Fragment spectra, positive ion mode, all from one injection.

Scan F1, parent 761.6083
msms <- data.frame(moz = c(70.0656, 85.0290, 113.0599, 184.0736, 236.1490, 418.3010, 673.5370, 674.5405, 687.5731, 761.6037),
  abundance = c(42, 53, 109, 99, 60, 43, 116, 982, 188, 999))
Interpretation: By mass alone: 113.0599 C6H9O2+, 85.0290 C4H5O2+. Formula: undetermined. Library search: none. RT = 14.1 min

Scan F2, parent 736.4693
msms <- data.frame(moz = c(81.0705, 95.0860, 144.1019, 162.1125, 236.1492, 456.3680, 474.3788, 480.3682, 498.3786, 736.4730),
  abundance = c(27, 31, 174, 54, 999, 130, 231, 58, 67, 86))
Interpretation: By mass alone: 162.1125 C7H16NO3+, 144.1019 C7H14NO2+. Formula: undetermined. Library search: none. RT = 14.1 min

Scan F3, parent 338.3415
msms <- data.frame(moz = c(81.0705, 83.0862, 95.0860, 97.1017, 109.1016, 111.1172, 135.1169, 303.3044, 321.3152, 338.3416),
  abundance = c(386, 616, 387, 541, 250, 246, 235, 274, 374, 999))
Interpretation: Losses from the precursor: NH3 to 321.3152, H2O + NH3 to 303.3044. Fragments: 97.1017 C7H13+, 83.0862 C6H11+. Likely formula C22H43NO ([M+H]+, ion C22H44NO+). RT = 14.3 min

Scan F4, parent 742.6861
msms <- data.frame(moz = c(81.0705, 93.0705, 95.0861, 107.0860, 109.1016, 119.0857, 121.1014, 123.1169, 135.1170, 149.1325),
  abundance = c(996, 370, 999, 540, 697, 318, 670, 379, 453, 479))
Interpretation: Tentative formulas, best first: C52H88NO+ (89% of fragment height). The first would be C52H84O as [M+NH4]+. Assuming C52H88NO+: fragments: 109.1016 C8H13+, 95.0861 C7H11+, 81.0705 C6H9+. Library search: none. RT = 14.3 min

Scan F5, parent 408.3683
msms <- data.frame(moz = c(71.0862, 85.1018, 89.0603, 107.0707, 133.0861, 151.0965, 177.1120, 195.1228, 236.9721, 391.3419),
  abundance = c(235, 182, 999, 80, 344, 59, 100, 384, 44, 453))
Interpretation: Fragments: 391.3419 C22H47O5+, 195.1228 C8H19O5+, 85.1018 C6H13+, 71.0862 C5H11+. Tentatively 2-[2-[2-(2-tetradecoxyethoxy)ethoxy]ethoxy]ethanol, CCCCCCCCCCCCCCOCCOCCOCCOCCO or a related isomer (C22H46O5, [M+NH4]+). RT = 14.3 min.
Possible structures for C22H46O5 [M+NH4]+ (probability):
2-[2-[2-(2-tetradecoxyethoxy)ethoxy]ethoxy]ethanol, CCCCCCCCCCCCCCOCCOCCOCCOCCO: 68%
other: 32%

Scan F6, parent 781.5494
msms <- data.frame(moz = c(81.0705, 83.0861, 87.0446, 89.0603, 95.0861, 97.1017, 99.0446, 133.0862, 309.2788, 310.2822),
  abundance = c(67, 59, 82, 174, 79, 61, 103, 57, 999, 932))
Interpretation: By mass alone: 99.0446 C5H7O2+, 89.0603 C4H9O2+, 87.0446 C4H7O2+. Formula: undetermined. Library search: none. RT = 14.4 min

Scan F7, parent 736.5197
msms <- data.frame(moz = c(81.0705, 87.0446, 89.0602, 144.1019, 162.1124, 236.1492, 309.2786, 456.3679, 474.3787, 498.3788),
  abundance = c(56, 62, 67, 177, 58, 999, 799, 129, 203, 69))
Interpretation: By mass alone: 144.1019 C7H14NO2+, 89.0602 C4H9O2+, 87.0446 C4H7O2+. Formula: undetermined. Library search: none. RT = 14.4 min

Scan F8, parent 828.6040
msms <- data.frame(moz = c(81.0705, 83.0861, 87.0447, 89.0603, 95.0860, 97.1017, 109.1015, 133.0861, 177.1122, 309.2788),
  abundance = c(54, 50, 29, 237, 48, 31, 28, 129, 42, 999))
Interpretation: Main product ions: 309.2788 C20H37O2+, 89.0603 C4H9O2+. Tentatively CCCCCCCCC=CCCCCCCCC(=O)OCCOCCOCCOCCOCCOCCOCCOCCOCCOCCOCCOCCO or a related isomer (C42H82O14, [M+NH4]+). RT = 14.5 min.
Possible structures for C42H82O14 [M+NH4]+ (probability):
CCCCCCCCC=CCCCCCCCC(=O)OCCOCCOCCOCCOCCOCCOCCOCCOCCOCCOCCOCCO: 68%
other: 32%

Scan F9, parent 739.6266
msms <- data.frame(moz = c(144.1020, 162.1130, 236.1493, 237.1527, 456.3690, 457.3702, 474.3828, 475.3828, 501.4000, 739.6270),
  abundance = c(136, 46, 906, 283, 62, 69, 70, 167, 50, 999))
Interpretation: By mass alone: 162.1130 C7H16NO3+, 144.1020 C7H14NO2+. Formula: undetermined. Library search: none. RT = 14.5 min

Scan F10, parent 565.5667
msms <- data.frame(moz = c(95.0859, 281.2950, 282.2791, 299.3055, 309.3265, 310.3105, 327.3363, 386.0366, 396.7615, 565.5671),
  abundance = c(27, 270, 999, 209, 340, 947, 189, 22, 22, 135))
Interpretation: Fragments: 310.3105 C20H40NO+, 309.3265 C20H41N2+, 282.2791 C18H36NO+, 281.2950 C18H37N2+. [M+H]+ of C36H72N2O2; probably N-[2-(hexadecanoylamino)ethyl]octadecanamide, CCCCCCCCCCCCCCCCCC(=O)NCCNC(=O)CCCCCCCCCCCCCCC or a near isomer. Class: Fatty Acyls. RT = 14.6 min.
Possible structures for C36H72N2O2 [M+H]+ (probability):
N-[2-(hexadecanoylamino)ethyl]octadecanamide, CCCCCCCCCCCCCCCCCC(=O)NCCNC(=O)CCCCCCCCCCCCCCC: 73%
other: 27%

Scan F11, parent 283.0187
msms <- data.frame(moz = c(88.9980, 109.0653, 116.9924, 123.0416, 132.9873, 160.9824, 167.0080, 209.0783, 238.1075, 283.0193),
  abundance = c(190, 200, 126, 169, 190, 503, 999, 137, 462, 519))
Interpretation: Formula: undetermined. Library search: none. RT = 14.9 min

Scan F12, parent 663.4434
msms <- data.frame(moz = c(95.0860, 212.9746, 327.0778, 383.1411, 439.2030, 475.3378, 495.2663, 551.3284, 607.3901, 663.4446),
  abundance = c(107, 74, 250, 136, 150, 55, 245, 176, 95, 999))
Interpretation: By mass alone: 95.0860 C7H11+. Formula: undetermined. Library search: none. RT = 15.1 min

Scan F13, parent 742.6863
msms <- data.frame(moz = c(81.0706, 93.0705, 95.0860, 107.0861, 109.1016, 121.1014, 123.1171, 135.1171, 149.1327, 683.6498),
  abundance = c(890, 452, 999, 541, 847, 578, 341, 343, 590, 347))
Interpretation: Tentative formulas, best first: C52H88NO+ (96% of fragment height). The first would be C52H84O as [M+NH4]+. Assuming C52H88NO+: peaks explained: 109.1016 C8H13+, 95.0860 C7H11+, 81.0706 C6H9+. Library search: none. RT = 15.3 min

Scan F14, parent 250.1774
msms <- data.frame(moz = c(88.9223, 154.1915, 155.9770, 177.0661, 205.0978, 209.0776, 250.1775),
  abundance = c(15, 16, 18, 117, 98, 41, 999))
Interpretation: Tentative composition C13H25NNaO2+. This ion alone may not settle the call. RT = 15.4 min

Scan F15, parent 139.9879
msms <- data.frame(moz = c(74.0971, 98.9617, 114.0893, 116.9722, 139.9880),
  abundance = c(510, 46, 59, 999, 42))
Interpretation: Likely inorganic or metal-containing ion. RT = 15.5 min

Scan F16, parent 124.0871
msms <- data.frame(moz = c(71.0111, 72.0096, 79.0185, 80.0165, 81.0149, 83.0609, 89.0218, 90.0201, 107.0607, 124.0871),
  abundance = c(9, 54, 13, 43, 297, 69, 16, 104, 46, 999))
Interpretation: Losses from the precursor: NH3 to 107.0607. Fragment formulas: 107.0607 C6H7N2+, 83.0609 C4H7N2+. Tentative composition C6H10N3+. RT = 15.5 min

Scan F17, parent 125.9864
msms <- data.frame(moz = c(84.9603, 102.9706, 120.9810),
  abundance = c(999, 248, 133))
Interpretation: Likely calcium adduct ion: CaC3H4NO2+. RT = 15.5 min

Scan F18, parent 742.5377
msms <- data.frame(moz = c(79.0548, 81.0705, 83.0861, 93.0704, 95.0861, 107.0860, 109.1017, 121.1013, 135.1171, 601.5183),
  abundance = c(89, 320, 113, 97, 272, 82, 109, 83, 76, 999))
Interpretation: Fragment formulas: 95.0861 C7H11+, 81.0705 C6H9+. The ion is C41H77NO8P+. RT = 15.5 min

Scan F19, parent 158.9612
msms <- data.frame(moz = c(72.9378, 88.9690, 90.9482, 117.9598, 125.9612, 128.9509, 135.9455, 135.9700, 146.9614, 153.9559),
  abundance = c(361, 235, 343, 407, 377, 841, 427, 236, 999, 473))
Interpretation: Likely inorganic or metal-containing ion. RT = 15.6 min

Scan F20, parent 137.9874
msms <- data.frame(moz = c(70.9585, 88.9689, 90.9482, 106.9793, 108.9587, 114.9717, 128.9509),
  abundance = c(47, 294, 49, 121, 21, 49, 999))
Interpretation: Likely inorganic or metal-containing ion. RT = 15.6 min

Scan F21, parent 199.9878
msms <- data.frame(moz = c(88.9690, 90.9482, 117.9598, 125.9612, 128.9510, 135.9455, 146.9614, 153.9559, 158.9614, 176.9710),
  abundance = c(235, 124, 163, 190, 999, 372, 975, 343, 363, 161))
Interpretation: Likely inorganic or metal-containing ion. RT = 15.6 min

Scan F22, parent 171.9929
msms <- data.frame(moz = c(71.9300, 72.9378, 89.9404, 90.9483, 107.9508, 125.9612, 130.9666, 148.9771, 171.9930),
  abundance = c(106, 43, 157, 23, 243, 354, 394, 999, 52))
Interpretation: Likely inorganic or metal-containing ion. RT = 15.6 min

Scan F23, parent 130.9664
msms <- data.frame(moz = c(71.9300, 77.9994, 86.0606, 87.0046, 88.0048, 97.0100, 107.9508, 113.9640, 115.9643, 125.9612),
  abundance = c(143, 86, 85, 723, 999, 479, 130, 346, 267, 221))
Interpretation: Likely iron adduct ion: FeC2H5NO2+. RT = 15.6 min

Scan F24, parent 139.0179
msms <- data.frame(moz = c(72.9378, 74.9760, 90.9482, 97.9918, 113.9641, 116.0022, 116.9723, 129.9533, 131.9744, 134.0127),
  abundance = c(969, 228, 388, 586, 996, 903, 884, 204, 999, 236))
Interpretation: Likely inorganic or metal-containing ion. RT = 15.7 min

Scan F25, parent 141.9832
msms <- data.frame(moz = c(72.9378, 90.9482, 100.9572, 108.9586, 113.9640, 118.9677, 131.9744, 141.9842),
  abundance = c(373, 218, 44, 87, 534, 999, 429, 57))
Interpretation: Likely inorganic or metal-containing ion. RT = 15.7 min

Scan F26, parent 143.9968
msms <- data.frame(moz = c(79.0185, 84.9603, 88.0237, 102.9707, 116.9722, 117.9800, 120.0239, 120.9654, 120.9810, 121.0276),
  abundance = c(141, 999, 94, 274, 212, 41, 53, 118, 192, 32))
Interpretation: Likely inorganic or metal-containing ion. RT = 15.7 min

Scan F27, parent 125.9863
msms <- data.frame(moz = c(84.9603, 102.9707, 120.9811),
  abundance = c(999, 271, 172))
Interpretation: Likely calcium adduct ion: CaC3H4NO2+. RT = 15.9 min

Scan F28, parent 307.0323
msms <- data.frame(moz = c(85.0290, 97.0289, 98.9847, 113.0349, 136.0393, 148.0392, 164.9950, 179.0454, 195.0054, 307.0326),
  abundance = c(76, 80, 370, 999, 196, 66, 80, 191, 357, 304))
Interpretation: Assigned ions: 195.0054 C5H8O6P+, 113.0349 C4H5N2O2+, 98.9847 H4O4P+. Likely formula C9H11N2O8P ([M+H]+, ion C9H12N2O8P+). RT = 15.9 min.
Possible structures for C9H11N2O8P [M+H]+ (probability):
O=C1CC2OCC3OC(C4OP(=O)(O)OC34)N2C(=O)N1: 11%
O=c1ccn2c(n1)OC1C(OP(=O)(O)O)C(CO)OC12 (in silico): 4%
other: 85%

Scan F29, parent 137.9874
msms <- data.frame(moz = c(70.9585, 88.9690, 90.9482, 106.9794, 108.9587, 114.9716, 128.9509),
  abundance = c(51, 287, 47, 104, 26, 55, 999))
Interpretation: Likely inorganic or metal-containing ion. RT = 16.0 min

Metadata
Study organism: Streptomyces
Instrument: Q Exactive
Project: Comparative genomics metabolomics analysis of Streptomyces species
